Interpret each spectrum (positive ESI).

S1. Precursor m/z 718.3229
110.0715 = 100.0 <C5H8N3+>; 129.1031 = 73.0 <C6H13N2O+>; 84.0810 = 48.1 <C5H10N+>; 302.7896 = 28.8; 70.0653 = 24.8 <C4H8N+>; 90.0798 = 24.3; 153.0312 = 24.0; 101.0714 = 22.3 <C4H9N2O+>
Best ion formula, uncertain: C41H44N5O7+. (p = 0.51). RT = 282 s Energy setting: 32.

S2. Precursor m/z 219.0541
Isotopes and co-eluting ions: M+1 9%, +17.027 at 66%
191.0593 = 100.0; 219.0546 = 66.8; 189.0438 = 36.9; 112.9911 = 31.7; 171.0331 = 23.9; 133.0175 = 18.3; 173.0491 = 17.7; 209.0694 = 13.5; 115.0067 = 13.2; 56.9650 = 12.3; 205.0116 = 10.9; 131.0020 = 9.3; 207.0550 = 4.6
Probably not a sample metabolite as such: calcium adduct ion, CaC7H15O5+. (p = 0.96). RT = 276 s Energy setting: 32.

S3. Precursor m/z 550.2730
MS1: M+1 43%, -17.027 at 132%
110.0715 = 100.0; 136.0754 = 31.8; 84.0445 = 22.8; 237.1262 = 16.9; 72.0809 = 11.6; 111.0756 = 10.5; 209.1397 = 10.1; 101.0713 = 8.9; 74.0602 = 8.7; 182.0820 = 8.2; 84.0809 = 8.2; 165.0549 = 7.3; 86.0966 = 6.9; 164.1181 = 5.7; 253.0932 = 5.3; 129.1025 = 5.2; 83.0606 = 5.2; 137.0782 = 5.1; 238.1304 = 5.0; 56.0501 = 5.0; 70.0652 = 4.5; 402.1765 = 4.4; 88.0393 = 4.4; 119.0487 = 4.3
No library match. Candidate ion formulas, none certain: C23H36N9O7+ (score 0.09, explains 91%). Small ions: 164.1181 C9H14N3+, 136.0754 C8H10NO+, 129.1025 C6H13N2O+, 110.0715 C5H8N3+, 101.0713 C4H9N2O+, 86.0966 C5H12N+, 84.0809 C5H10N+, 84.0445 C4H6NO+, 83.0606 C4H7N2+, 74.0602 C3H8NO+, 72.0809 C4H10N+, 56.0501 C3H6N+. Possible markers: 136.0754 (tyrosine immonium), 110.0715 (histidine immonium), 84.0445 (glutamate or glutamine fragment). RT = 282 s Energy setting: 32.

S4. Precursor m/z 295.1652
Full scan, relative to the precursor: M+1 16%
86.0965 = 100.0 <C5H12N+>; 182.0814 = 10.2 <C9H12NO3+>; 295.1651 = 7.1 <C15H23N2O4+ precursor>; 69.0702 = 4.7 <C5H9+>; 136.0761 = 4.7 <C8H10NO+>
[M+H]+ of C15H22N2O4; a weak lead is H-Leu-Tyr-OH, CC(C)CC(N)C(=O)NC(Cc1ccc(O)cc1)C(=O)O or something close to it. Class: Carboxylic acids and derivatives. (p = 0.65). RT = 279 s Energy setting: 32.
Candidates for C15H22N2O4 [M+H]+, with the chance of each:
H-Leu-Tyr-OH, CC(C)CC(N)C(=O)NC(Cc1ccc(O)cc1)C(=O)O: 0.65
Ile-Tyr, CCC(C)C(N)C(=O)NC(Cc1ccc(O)cc1)C(=O)O: 0.11
something else: 0.24

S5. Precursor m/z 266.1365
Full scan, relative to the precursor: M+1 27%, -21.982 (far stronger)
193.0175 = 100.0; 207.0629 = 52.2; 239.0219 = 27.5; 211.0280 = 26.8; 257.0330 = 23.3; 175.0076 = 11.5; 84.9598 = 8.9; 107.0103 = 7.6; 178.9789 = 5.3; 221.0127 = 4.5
Ion formula C12H21NNaO4+; adduct and structure open. This ion alone may not settle the call. Some main peaks are unassigned, so the spectrum may be mixed. RT = 280 s Energy setting: 32.

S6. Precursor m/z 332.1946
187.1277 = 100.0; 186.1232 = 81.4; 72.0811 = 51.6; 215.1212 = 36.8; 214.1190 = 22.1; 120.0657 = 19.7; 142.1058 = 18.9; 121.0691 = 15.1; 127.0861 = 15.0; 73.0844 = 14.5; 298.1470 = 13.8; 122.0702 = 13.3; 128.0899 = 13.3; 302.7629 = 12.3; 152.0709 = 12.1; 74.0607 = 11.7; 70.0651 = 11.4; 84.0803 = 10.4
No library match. No confident formula. Small ions: 152.0709 C8H10NO2+, 120.0657 C4H10NO3+, 84.0803 C5H10N+, 74.0607 C3H8NO+, 72.0811 C4H10N+, 70.0651 C4H8N+. The spectrum may be mixed. RT = 275 s Energy setting: 32.

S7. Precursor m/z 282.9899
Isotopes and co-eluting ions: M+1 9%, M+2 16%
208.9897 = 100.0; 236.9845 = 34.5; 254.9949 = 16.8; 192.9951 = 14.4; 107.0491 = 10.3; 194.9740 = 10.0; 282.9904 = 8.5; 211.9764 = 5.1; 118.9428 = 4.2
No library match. No confident formula. Losses from the precursor: CO to 254.9949, CH2O2 to 236.9845, C2H2O3 to 208.9897. RT = 281 s Energy setting: 32.

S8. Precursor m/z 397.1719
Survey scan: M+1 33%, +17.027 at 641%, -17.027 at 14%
183.1130 = 100.0 <C9H15N2O2+>; 397.1737 = 50.1 <C17H25N4O7+ precursor>; 351.1667 = 45.4 <C16H23N4O5+ (CH2O2 lost)>; 155.1181 = 43.7 <C8H15N2O+>; 209.1294 = 34.7 <C11H17N2O2+>; 86.0967 = 34.1 <C5H12N+>; 228.1347 = 34.1 <C10H18N3O3+>; 211.1080 = 29.6 <C10H15N2O3+>; 115.0505 = 22.2 <C4H7N2O2+>; 310.1400 = 20.9 <C14H20N3O5+ (C3H5NO2 lost)>; 280.1283 = 19.7; 326.1371 = 19.1; 254.1512 = 14.7 <C14H22O4+•>; 141.1020 = 14.4 <C7H13N2O+>; 124.0398 = 13.6 <C6H6NO2+>; 337.0595 = 12.9; 88.0393 = 12.8 <C3H6NO2+>; 306.1471 = 12.2; 336.0653 = 9.8; 141.0662 = 9.3 <C6H9N2O2+>; 308.1259 = 8.9; 110.0714 = 8.7 <C5H8N3+>; 379.1624 = 8.4 <C17H23N4O6+ (H2O lost)>; 252.1362 = 8.4; 166.0861 = 7.6 <C9H12NO2+>; 380.1448 = 7.3 <C17H22N3O7+ (NH3 lost)>; 70.0287 = 7.1 <C3H4NO+>; 113.1071 = 6.5 <C6H13N2+>; 138.0925 = 6.4; 129.1027 = 6.1 <C6H13N2O+>; 84.0809 = 6.0 <C5H10N+>; 369.0844 = 5.6; 70.0657 = 5.5 <C4H8N+>; 69.0699 = 5.5 <C5H9+>; 84.0445 = 5.1 <C4H6NO+>; 193.0994 = 5.0
Best ion formula, uncertain: C17H25N4O7+. (p = 0.76). RT = 278 s Energy setting: 32.

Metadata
MS platform: Thermo Q Exactive HF-X Orbitrap
Sample: run type: pooled QC; chromatography: Reversed phase; Acquity UPLC HSS T3 C18 (100 x 2.1mm, 1.8um); material: Seminal plasma
Study: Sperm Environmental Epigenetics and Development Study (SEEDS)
